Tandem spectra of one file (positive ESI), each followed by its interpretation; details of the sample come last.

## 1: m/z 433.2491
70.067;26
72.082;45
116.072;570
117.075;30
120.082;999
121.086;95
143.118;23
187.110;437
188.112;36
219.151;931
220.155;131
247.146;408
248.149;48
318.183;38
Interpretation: Low-mass fragments fit 116.072 C5H10NO2+. Eluted at 176 s.

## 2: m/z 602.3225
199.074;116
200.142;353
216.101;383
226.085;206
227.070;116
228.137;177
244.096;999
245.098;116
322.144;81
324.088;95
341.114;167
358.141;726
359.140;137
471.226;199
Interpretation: Candidate ion formulas, none certain: C35H44N3O6+ (97% of fragment height). Eluted at 187 s.

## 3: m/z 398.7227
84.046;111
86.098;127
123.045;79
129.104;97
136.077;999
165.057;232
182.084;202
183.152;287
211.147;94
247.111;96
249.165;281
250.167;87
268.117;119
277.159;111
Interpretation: Low-mass fragments fit 123.045 C7H7O2+. Eluted at 210 s.

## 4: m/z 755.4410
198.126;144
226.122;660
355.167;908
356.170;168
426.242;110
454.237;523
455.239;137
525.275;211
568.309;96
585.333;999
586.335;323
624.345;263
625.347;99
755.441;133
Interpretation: No confident match or formula. Eluted at 211 s.

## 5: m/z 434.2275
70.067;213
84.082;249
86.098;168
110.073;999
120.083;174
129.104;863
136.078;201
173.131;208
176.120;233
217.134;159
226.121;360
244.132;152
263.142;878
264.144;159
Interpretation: No annotation. Eluted at 186 s.

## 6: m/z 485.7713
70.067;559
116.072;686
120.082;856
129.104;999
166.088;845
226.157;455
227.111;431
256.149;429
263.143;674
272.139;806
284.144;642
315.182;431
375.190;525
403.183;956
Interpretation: Unassigned. Eluted at 205 s.

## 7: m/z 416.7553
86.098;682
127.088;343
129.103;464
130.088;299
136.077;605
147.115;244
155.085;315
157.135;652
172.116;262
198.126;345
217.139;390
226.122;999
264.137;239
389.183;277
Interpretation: Unassigned. Eluted at 186 s.

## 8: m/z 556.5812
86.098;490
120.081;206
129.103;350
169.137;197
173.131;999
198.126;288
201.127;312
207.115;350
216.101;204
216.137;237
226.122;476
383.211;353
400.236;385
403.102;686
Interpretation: Unassigned. Eluted at 196 s.

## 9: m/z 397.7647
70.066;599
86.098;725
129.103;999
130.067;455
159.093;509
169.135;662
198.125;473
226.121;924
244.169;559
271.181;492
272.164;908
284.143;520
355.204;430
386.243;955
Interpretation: Low-mass fragments fit 169.135 C9H17N2O+, 86.098 C5H12N+, 70.066 C4H8N+. Eluted at 177 s.

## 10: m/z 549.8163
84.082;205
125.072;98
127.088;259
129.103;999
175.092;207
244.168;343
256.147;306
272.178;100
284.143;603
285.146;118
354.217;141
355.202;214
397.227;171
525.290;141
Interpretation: No annotation. Eluted at 180 s.

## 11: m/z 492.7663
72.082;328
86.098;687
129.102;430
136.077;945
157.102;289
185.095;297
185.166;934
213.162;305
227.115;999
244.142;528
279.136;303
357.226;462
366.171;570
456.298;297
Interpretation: Low-mass fragments fit 157.102 C12H13+. Eluted at 176 s.

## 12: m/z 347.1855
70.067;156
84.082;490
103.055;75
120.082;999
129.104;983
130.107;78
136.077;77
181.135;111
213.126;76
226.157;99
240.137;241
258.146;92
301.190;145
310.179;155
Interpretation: Low-mass fragments fit 136.077 C8H10NO+, 103.055 C8H7+. Eluted at 184 s.

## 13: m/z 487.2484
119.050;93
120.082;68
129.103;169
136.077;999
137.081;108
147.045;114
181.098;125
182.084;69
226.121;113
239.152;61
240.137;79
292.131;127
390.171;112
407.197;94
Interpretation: Unknown. Eluted at 180 s.

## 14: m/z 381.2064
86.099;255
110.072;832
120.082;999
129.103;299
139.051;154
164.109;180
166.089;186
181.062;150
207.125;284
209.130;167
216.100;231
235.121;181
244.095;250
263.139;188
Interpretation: Unassigned. Eluted at 181 s.

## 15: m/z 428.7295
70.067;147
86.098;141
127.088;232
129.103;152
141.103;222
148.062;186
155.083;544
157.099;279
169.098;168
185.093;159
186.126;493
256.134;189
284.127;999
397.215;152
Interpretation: Low-mass fragments fit 141.103 C7H13N2O+, 127.088 C6H11N2O+. Eluted at 184 s.

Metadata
Sample origin: Mus musculus
Instrument: impact
Method: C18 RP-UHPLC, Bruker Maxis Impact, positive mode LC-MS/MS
